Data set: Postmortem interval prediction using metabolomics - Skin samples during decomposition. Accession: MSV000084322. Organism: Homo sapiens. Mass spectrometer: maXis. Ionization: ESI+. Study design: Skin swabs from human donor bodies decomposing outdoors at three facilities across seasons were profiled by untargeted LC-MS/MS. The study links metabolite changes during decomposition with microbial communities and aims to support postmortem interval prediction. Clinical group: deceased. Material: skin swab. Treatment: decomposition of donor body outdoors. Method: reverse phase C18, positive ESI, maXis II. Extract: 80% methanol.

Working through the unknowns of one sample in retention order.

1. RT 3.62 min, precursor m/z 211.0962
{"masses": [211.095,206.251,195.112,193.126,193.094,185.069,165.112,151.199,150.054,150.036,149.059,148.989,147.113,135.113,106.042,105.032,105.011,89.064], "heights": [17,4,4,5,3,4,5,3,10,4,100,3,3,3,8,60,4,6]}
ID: Likely 2-(2-Hydroxyethoxy)ethyl benzoate, O=C(OCCOCCO)c1ccccc1 (C11H14O4, [M+H]+). Likely class: Benzene and substituted derivatives. A better scan would help confirm this.
Structure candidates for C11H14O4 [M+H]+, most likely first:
- 2-(2-Hydroxyethoxy)ethyl benzoate, O=C(OCCOCCO)c1ccccc1, p=0.76
- none of these, p=0.24
Assigned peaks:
- 211.095: C11H15O4+ (precursor)
- 149.059: C9H9O2+ (C2H6O2 lost)

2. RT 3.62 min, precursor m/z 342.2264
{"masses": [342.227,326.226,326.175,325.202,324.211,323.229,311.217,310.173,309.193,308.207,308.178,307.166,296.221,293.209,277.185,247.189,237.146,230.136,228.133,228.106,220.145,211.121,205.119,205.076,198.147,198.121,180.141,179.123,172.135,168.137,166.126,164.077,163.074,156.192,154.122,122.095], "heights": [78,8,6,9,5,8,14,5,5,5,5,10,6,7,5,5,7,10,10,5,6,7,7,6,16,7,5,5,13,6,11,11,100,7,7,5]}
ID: Best ion formula, uncertain: C18H32NO5+.
Assigned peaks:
- 342.227: C18H32NO5+ (precursor)
- 325.202: C18H29O5+ (NH3 lost)
- 296.221: C17H30NO3+ (CH2O2 lost)
- 247.189: C13H27O4+ (C5H5NO lost)
- 237.146: C14H21O3+ (C4H11NO2 lost)
- 198.147: C11H20NO2+ (C7H12O3 lost)
- 172.135: C9H18NO2+ (C9H14O3 lost)
- 168.137: C10H18NO+ (C8H14O4 lost)
- 163.074: C10H11O2+ (C8H21NO3 lost)
- 154.122: C9H16NO+ (C9H16O4 lost)
- 122.095: C8H12N+

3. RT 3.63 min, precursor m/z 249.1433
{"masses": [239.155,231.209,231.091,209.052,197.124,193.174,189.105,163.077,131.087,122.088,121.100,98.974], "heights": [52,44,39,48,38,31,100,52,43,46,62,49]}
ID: Best ion formula, uncertain: C13H22NaO3+. Another ion of the same compound would help confirm this.

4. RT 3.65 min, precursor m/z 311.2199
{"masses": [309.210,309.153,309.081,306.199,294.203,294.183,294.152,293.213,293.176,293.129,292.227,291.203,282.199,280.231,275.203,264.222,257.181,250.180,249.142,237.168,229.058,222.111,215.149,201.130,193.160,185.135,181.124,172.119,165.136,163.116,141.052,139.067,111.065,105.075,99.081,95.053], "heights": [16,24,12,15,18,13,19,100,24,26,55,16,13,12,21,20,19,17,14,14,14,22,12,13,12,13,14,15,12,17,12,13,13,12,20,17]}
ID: Best ion formula, uncertain: C18H31O4+. A better scan would help confirm this.

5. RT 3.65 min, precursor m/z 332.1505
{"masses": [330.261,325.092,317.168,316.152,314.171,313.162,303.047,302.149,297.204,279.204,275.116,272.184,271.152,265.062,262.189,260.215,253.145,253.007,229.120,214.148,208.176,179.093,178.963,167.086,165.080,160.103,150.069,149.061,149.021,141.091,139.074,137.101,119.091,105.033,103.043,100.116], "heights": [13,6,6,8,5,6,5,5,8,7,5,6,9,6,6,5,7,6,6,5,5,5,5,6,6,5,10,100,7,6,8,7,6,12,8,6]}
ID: The ion is C18H22NO5+. A better scan would help confirm this.
Structure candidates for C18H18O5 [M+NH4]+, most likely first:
- Diethylene glycol dibenzoate, O=C(OCCOCCOC(=O)c1ccccc1)c1ccccc1, p=0.30
- none of these, p=0.70
Assigned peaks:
- 229.120: C15H17O2+ (C3H5NO3 lost)
- 167.086: C13H11+ (C5H11NO5 lost)
- 149.061: C9H9O2+ (C9H13NO3 lost)
- 141.091: C8H13O2+ (C10H9NO3 lost)
- 139.074: C8H11O2+ (C10H11NO3 lost)
- 105.033: C7H5O+

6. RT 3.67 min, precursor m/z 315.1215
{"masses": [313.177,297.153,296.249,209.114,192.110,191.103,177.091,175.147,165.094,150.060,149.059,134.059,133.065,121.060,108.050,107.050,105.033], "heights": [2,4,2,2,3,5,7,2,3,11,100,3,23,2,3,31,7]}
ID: Likely Diethylene glycol dibenzoate, O=C(OCCOCCOC(=O)c1ccccc1)c1ccccc1 (C18H18O5, [M+H]+). Likely class: Benzene and substituted derivatives.
Structure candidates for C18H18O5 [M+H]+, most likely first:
- Diethylene glycol dibenzoate, O=C(OCCOCCOC(=O)c1ccccc1)c1ccccc1, p=0.86
- none of these, p=0.14
Assigned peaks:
- 177.091: C11H13O2+ (C7H6O3 lost)
- 149.059: C9H9O2+ (C9H10O3 lost)
- 133.065: C9H9O+ (C9H10O4 lost)
- 107.050: C7H7O+
- 105.033: C7H5O+ benzoyl

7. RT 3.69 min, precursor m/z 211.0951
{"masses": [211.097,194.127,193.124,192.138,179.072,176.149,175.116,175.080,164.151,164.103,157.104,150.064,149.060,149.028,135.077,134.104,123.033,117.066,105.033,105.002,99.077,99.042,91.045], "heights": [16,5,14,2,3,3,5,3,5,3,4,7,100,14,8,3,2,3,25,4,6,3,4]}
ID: Likely 2-(2-Hydroxyethoxy)ethyl benzoate, O=C(OCCOCCO)c1ccccc1 (C11H14O4, [M+H]+). Likely class: Benzene and substituted derivatives. A better scan would help confirm this.
Structure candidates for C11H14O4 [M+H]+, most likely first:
- 2-(2-Hydroxyethoxy)ethyl benzoate, O=C(OCCOCCO)c1ccccc1, p=0.77
- none of these, p=0.23
Assigned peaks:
- 211.097: C11H15O4+ (precursor)
- 149.060: C9H9O2+ (C2H6O2 lost)
- 105.033: C7H5O+ benzoyl

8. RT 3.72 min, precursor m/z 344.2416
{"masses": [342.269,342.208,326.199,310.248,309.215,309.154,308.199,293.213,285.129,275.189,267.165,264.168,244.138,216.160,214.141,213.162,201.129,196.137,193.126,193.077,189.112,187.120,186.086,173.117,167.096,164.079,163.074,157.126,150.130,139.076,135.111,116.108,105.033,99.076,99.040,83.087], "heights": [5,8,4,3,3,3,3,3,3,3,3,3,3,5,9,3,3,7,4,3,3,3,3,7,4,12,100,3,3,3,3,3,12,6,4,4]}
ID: Best ion formula, uncertain: C18H34NO5+. The call may need more than this one scan.
Assigned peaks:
- 216.160: C11H22NO3+ (C7H12O2 lost)
- 173.117: C9H17O3+ (C9H17NO2 lost)
- 163.074: C10H11O2+ (C8H23NO3 lost)
- 105.033: C7H5O+
- 83.087: C6H11+
